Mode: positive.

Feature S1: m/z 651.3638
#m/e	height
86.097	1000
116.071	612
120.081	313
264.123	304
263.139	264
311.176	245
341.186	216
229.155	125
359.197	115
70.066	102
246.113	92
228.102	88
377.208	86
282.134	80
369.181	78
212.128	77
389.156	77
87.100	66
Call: Small ions: 120.081 C8H10N+, 116.071 C5H10NO2+, 86.097 C5H12N+, 70.066 C4H8N+. Commonly read as 120.081 (phenylalanine immonium), 86.097 (leucine or isoleucine immonium), though other structures fit. Formula: undetermined. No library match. RT = 187 s

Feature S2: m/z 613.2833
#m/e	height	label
126.022	1000	C2H8NO3S+
462.268	697
337.253	620
209.133	323
227.143	311	C16H19O+
319.243	310
159.117	231	C12H15+
463.272	228
480.277	201
199.148	181	C15H19+
208.064	177	C7H14NO4S+
213.164	156	C16H21+
116.071	146	C5H10NO2+
161.133	142	C12H17+
338.256	141
70.065	138	C4H8N+
167.070	137	C9H11O3+
147.117	137	C11H15+
Call: Likely formula C26H45NO10S2 ([M+NH4]+, ion C26H49N2O10S2+). Class: Steroids and steroid derivatives. RT = 191 s.
Chance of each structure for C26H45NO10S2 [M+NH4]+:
- CC(CCC(=O)NCCS(=O)(=O)O)C1CCC2C3C(OS(=O)(=O)O)C(O)C4CC(O)CCC4(C)C3CCC12C 14%
- not listed 86%

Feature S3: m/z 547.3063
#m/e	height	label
176.107	1000	C11H14NO+
177.111	604
86.097	551	C5H12N+
126.022	422	C2H8NO3S+
116.071	364	C5H10NO2+
120.081	266	C8H10N+
290.195	245	C18H28NS+
289.191	182	C17H25N2O2+
318.190	131
229.155	124	C11H21N2O3+
178.086	123	C10H12NO2+
269.150	109	C13H21N2O4+
263.140	101	C14H19N2O3+
85.029	93	C4H5O2+
317.186	70
208.064	69
70.066	64	C4H8N+
81.070	58	C6H9+
Call: Likely formula C26H43NO8S ([M+NH4]+, ion C26H47N2O8S+). This scan alone may not settle the call. RT = 191 s

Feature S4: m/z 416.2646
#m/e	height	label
416.265	1000	precursor
85.029	757	C4H5O2+
319.225	740
72.081	625	C4H10N+
81.070	550	C6H9+
95.086	470	C7H11+
107.086	392	C8H11+
60.081	388	C3H10N+
237.149	381	C14H21O3+
159.117	374	C12H15+
149.133	328	C11H17+
93.070	321	C7H9+
70.066	285	C4H8N+
133.102	271	C10H13+
121.101	259	C9H13+
177.128	253	C12H17O+
119.086	253	C9H11+
106.050	251	C3H8NO3+
Call: Likely formula C21H37NO7 ([M+H]+, ion C21H38NO7+). Class: Fatty Acyls. This scan alone may not settle the call. RT = 192 s

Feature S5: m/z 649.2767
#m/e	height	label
177.055	1000	C10H9O3+
265.155	542	C14H21N2O3+
280.118	191	C14H18NO5+
167.071	185	C9H11O3+
116.071	158	C5H10NO2+
231.066	139	C13H11O4+
248.129	126	C14H18NO3+
145.029	121	C9H5O2+
86.097	118	C5H12N+
178.058	98
266.159	97
89.108	83	C4H13N2+
107.049	74	C7H7O+
72.081	72	C4H10N+
178.087	55	C10H12NO2+
120.081	55	C8H10N+
393.202	47	C20H29N2O6+
70.066	45	C4H8N+
Call: Likely formula C35H40N2O10 ([M+H]+, ion C35H41N2O10+). RT = 193 s

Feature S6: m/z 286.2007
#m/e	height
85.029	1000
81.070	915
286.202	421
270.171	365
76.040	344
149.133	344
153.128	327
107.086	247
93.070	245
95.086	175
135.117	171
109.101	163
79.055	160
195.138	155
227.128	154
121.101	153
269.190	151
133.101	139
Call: Neutral losses: C3H9N to 227.128, C3H9NO2 to 195.138. Small ions: 153.128 C10H17O+, 149.133 C11H17+, 135.117 C10H15+, 121.101 C9H13+, 109.101 C8H13+, 107.086 C8H11+, 95.086 C7H11+, 93.070 C7H9+, 85.029 C4H5O2+, 81.070 C6H9+, 79.055 C6H7+, 76.040 C2H6NO2+. Formula: undetermined. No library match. RT = 195 s

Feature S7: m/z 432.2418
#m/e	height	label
85.029	1000	C4H5O2+
293.211	953	C18H29O3+
139.112	458	C9H15O+
81.070	369	C6H9+
95.086	348	C7H11+
121.101	310	C9H13+
109.101	293	C8H13+
155.107	262	C9H15O2+
275.201	257	C18H27O2+
173.117	256	C9H17O3+
93.070	251	C7H9+
244.137	243	C12H22NO2S+
398.237	229
67.055	226	C5H7+
120.066	217	C4H10NO3+
69.070	210	C5H9+
125.096	206	C8H13O+
151.112	203	C10H15O+
Call: Likely formula C21H37NO6S ([M+H]+, ion C21H38NO6S+). RT = 198 s

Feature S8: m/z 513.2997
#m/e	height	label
130.065	1000	C9H8N+
177.055	822	C10H9O3+
126.022	765	C2H8NO3S+
335.237	356
478.263	283	C26H40NO5S+ (loss of H2O + NH3)
353.248	275
131.069	246
145.029	175	C9H5O2+
97.065	135	C6H9O+
208.064	119	C7H14NO4S+
157.101	117	C12H13+
159.117	114	C12H15+
211.148	100	C16H19+
479.266	88
317.227	87
145.101	86	C11H13+
177.128	85	C12H17O+
147.117	85	C11H15+
Call: Ion formula probably C26H45N2O6S+. Another ion of the same compound would help confirm this. RT = 208 s

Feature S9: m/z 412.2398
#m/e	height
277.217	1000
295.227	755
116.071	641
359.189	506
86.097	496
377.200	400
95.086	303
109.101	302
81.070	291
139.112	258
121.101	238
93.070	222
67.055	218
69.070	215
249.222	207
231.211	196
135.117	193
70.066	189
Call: Small ions: 139.112 C9H15O+, 135.117 C10H15+, 121.101 C9H13+, 116.071 C5H10NO2+, 109.101 C8H13+, 95.086 C7H11+, 93.070 C7H9+, 86.097 C5H12N+, 81.070 C6H9+, 70.066 C4H8N+, 69.070 C5H9+, 67.055 C5H7+. Commonly read as 86.097 (leucine or isoleucine immonium), 70.066 (proline immonium), though other structures fit. Formula: undetermined. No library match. RT = 211 s

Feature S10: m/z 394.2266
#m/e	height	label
277.217	1000
189.112	754	C9H17O4+
71.086	597	C5H11+
125.096	557	C8H13O+
99.081	473	C6H11O+
81.070	436	C6H9+
171.102	430	C9H15O3+
179.143	428	C12H19O+
95.086	395	C7H11+
151.112	393	C10H15O+
161.133	379	C12H17+
97.101	372	C7H13+
295.227	369	C18H31O3+ (loss of H5NO3S)
279.232	309
229.123	285	C15H17O2+
70.066	279
93.070	271	C7H9+
109.101	257	C8H13+
Call: Ion formula C18H36NO6S+; adduct and structure open. This scan alone may not settle the call. RT = 213 s

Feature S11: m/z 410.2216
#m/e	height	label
293.211	1000
339.232	743
109.101	539	C8H13+
321.222	528
81.070	467	C6H9+
173.118	452	C9H17O3+
125.096	438	C8H13O+
275.201	422
155.107	407	C9H15O2+
277.217	403
357.243	399
67.055	378	C5H7+
95.086	347	C7H11+
257.154	333	C17H21O2+
133.101	316	C10H13+
375.184	310	C18H31O6S+ (loss of H2O + NH3)
121.101	297	C9H13+
119.086	285	C9H11+
Call: Ion formula probably C18H36NO7S+. This scan alone may not settle the call. RT = 214 s

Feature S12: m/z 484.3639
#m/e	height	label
255.211	1000	C19H27+
253.196	779	C19H25+
395.295	563	C27H39O2+ (loss of H11NO4)
273.222	517
109.101	483	C8H13+
95.086	466	C7H11+
81.070	382	C6H9+
159.117	378	C12H15+
271.206	372
145.102	342	C11H13+
211.148	339	C16H19+
256.215	336
93.070	335	C7H9+
107.086	311	C8H11+
101.060	306	C5H9O2+
109.065	305	C7H9O+
105.070	305	C8H9+
133.101	300	C10H13+
Call: Likely formula C27H46O6 ([M+NH4]+, ion C27H50NO6+). Class: Steroids and steroid derivatives. RT = 215 s

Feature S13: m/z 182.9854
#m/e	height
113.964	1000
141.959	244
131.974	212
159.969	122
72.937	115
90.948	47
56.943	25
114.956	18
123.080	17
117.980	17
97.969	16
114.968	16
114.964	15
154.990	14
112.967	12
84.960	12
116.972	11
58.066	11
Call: Reads as inorganic or metal-containing ion. RT = 226 s

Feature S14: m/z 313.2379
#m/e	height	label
149.060	1000	C9H9O2+
105.034	147	C7H5O+
81.070	80	C6H9+
121.101	59	C9H13+
277.216	59	C18H29O2+ (loss of 2 H2O)
85.029	48	C4H5O2+
95.086	47	C7H11+
135.117	43	C10H15+
93.070	43	C7H9+
107.086	42	C8H11+
67.055	38
295.227	37
109.101	31
69.070	30
123.081	29
123.117	28
105.070	26
79.055	23
Call: Likely formula C18H32O4 ([M+H]+, ion C18H33O4+). This scan alone may not settle the call. RT = 233 s

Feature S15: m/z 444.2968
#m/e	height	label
130.050	1000	C5H8NO3+
148.061	673	C5H10NO4+
84.045	405	C4H6NO+
102.055	211	C4H8NO2+
95.086	115	C7H11+
81.070	107	C6H9+
109.101	88	C8H13+
251.165	80	C15H23O3+
67.055	79	C5H7+
279.232	75	C18H31O2+
131.053	53
204.106	48
107.086	44	C8H11+
69.070	42	C5H9+
149.064	38
121.101	34
123.117	33
261.222	32
Call: [M+H]+ of C23H41NO7; a weak lead is 2-(17-carboxyheptadecanoylamino)pentanedioic acid, O=C(O)CCCCCCCCCCCCCCCCC(=O)NC(CCC(=O)O)C(=O)O or something close to it. Class: Carboxylic acids and derivatives. RT = 233 s.
Chance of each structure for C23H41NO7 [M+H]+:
- 2-(17-carboxyheptadecanoylamino)pentanedioic acid, O=C(O)CCCCCCCCCCCCCCCCC(=O)NC(CCC(=O)O)C(=O)O 17%
- O=C(O)CCC(NC(=O)CCCCCCCC1OC1CCCCCCCCO)C(=O)O (in silico) 5%
- CCCCCCC(O)CC1OC1CCCCCCCC(=O)NC(CCC(=O)O)C(=O)O (in silico) 4%
- not listed 74%

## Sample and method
Sample origin: Mus musculus
MS platform: Q Exactive
Material: feces
Method: C18 positive mode DDA Q Exactive
Study: Maternal Infant Mouse Antibiotics
